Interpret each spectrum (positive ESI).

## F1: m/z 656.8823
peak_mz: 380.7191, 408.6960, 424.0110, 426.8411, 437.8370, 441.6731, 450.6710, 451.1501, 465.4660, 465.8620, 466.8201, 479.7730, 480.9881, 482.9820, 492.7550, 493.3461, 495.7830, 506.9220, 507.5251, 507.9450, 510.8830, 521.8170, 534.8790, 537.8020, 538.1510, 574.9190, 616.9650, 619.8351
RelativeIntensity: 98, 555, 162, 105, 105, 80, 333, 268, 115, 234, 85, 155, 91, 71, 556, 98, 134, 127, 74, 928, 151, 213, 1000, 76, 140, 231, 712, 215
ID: Likely inorganic or metal-containing ion. Confidence 0.65. RT = 55.8 min

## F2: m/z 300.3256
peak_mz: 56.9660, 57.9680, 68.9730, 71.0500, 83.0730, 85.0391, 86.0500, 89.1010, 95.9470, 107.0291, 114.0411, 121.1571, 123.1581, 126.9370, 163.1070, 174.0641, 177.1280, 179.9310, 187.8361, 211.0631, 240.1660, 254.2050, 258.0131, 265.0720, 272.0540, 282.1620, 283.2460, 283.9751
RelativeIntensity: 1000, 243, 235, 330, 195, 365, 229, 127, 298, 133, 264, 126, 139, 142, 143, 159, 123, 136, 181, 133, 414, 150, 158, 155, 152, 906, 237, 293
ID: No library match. No confident formula. RT = 55.8 min

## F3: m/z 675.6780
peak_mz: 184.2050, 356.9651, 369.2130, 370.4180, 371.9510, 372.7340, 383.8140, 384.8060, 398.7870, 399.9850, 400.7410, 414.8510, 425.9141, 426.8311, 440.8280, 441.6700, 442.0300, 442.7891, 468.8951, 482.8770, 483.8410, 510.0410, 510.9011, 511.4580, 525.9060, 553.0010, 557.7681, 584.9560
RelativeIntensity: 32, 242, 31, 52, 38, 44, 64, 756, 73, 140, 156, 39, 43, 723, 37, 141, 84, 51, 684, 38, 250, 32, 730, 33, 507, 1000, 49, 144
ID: Likely inorganic or metal-containing ion. Confidence 0.65. RT = 55.8 min

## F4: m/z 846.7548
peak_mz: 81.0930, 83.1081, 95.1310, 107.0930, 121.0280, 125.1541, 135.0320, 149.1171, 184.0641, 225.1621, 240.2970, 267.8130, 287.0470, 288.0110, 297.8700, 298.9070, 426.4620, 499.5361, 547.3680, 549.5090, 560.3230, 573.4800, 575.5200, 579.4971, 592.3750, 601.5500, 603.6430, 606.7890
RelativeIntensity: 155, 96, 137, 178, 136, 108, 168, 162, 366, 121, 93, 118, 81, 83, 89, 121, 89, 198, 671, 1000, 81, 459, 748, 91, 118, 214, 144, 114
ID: Composition C53H100NO6+; not identified further. RT = 55.8 min

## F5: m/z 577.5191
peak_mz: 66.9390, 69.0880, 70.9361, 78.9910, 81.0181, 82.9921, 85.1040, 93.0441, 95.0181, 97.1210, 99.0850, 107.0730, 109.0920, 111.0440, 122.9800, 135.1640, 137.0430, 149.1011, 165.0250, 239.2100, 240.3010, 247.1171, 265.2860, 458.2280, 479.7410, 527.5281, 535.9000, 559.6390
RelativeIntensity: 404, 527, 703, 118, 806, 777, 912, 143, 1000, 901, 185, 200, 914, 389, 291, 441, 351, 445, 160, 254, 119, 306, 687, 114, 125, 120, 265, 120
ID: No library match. No confident formula. RT = 55.8 min

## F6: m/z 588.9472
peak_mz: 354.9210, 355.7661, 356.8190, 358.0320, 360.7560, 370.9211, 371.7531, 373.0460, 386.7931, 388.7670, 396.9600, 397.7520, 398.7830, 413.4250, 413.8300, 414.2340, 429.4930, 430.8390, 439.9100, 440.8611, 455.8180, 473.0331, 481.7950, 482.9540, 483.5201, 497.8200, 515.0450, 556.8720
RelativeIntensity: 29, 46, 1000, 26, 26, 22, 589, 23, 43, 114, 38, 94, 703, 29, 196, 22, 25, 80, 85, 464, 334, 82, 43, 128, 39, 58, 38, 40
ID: Likely inorganic or metal-containing ion. Confidence 0.65. RT = 55.8 min

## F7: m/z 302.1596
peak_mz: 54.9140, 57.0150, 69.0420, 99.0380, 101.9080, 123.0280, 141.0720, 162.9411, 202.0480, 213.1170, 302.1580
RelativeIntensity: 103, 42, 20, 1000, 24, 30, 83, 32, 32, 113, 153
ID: Composition C14H24NO6+; not identified further. A better scan would help confirm this. Much of the strong signal is not assigned to this ion. RT = 55.8 min

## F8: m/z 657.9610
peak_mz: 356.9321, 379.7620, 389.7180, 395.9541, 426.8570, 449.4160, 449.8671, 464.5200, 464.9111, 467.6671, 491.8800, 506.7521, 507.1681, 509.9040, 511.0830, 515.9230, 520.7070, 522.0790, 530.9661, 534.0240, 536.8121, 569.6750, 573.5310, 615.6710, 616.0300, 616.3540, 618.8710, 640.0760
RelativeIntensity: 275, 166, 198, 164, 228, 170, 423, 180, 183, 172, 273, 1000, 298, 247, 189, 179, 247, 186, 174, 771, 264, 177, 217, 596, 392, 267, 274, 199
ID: Likely inorganic or metal-containing ion. Confidence 0.65. RT = 55.8 min

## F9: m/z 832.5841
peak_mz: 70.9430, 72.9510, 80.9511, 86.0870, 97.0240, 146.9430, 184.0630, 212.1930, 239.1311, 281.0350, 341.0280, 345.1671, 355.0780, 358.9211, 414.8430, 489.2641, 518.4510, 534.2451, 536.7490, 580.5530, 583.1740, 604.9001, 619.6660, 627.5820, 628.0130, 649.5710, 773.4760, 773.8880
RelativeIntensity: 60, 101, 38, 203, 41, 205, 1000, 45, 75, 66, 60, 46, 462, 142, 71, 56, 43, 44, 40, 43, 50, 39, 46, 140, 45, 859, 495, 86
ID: Tentative composition C48H83NO8P+. A better scan would help confirm this. RT = 55.8 min

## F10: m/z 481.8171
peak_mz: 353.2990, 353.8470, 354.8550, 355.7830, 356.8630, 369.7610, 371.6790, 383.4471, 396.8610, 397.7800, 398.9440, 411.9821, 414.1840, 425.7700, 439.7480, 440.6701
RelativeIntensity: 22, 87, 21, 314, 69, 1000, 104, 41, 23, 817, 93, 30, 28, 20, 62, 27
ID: Likely inorganic or metal-containing ion. Confidence 0.65. RT = 55.8 min

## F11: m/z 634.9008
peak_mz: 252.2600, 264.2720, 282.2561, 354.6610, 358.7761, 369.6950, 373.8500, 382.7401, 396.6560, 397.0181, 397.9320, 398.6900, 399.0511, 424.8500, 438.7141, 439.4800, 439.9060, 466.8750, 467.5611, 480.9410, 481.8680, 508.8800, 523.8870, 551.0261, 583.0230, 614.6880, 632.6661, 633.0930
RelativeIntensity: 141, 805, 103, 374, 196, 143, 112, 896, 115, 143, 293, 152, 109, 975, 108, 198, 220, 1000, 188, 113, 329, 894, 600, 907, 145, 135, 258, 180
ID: Likely inorganic or metal-containing ion. Confidence 0.65. RT = 55.8 min

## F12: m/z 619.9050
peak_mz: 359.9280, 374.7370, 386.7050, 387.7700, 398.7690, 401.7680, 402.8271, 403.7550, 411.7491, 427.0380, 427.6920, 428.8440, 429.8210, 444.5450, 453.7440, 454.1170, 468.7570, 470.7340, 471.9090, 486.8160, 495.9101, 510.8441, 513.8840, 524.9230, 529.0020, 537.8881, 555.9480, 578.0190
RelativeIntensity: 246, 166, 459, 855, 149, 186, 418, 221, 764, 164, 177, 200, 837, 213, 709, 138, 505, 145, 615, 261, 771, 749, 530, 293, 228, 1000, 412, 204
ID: Likely inorganic or metal-containing ion. Confidence 0.65. RT = 55.9 min

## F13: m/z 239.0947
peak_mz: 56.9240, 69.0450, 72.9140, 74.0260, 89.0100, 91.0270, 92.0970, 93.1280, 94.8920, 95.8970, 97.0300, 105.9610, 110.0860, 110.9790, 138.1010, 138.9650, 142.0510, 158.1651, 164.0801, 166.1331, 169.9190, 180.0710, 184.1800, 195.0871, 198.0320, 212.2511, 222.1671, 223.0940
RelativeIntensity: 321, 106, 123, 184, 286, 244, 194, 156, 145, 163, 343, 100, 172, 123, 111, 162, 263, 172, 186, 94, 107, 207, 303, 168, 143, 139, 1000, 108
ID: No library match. No confident formula. RT = 55.9 min

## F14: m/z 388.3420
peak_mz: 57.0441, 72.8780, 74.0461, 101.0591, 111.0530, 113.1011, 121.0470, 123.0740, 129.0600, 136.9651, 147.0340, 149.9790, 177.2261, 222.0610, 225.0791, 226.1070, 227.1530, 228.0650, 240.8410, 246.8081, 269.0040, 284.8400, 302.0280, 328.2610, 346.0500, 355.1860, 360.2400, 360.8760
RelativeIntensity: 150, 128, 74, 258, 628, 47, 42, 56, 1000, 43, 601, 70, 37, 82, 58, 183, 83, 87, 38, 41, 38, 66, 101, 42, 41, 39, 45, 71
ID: Tentative composition C22H46NO4+. A better scan would help confirm this. Much of the strong signal is not assigned to this ion. RT = 55.9 min

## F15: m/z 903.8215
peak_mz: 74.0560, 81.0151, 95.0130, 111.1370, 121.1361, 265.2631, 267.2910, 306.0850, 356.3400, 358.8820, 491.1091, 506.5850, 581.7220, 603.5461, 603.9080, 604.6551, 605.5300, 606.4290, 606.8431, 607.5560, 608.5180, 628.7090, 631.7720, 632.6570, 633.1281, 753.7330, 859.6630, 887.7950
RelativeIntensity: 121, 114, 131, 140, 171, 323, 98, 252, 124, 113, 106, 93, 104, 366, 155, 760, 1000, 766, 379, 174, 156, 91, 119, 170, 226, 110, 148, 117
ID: Tentative composition C57H108NO6+. What was isolated is the M+1 isotope of that ion. RT = 55.9 min

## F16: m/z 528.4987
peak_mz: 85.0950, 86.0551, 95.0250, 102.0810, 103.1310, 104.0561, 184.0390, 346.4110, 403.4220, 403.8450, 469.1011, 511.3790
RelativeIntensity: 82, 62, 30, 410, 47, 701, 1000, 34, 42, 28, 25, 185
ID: Tentative composition C32H66NO4+. Much of the strong signal is not assigned to this ion. RT = 55.9 min

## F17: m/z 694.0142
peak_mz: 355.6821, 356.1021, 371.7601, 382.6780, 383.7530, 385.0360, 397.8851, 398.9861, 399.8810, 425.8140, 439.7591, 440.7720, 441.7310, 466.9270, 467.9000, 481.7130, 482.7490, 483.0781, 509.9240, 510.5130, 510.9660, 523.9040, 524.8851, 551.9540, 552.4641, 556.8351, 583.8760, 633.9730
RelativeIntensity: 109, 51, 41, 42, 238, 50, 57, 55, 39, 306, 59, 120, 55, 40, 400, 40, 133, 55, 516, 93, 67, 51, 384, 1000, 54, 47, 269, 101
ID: Likely inorganic or metal-containing ion. Confidence 0.65. RT = 55.9 min

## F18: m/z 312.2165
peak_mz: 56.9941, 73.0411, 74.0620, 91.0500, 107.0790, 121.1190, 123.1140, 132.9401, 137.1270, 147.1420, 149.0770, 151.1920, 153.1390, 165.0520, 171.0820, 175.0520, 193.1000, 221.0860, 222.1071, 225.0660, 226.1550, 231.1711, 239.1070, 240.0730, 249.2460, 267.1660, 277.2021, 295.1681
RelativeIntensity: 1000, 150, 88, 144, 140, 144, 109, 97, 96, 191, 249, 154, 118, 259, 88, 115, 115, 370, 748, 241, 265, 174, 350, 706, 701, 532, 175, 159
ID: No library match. No confident formula. RT = 55.9 min

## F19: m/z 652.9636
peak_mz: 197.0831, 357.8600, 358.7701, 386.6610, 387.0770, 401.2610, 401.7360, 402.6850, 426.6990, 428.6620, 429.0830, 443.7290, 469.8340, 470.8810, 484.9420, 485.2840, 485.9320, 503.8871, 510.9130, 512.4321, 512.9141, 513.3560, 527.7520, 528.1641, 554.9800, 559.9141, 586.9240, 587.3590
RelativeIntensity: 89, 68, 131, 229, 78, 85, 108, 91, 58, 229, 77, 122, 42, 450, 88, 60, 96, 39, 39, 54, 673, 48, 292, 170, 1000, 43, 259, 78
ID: Likely inorganic or metal-containing ion. Confidence 0.65. RT = 55.9 min

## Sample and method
Source: Homo sapiens
MS platform: Orbitrap Eclipse
Material: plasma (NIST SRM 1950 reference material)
Method: MS/MS in quadrupole linear ion trap
Data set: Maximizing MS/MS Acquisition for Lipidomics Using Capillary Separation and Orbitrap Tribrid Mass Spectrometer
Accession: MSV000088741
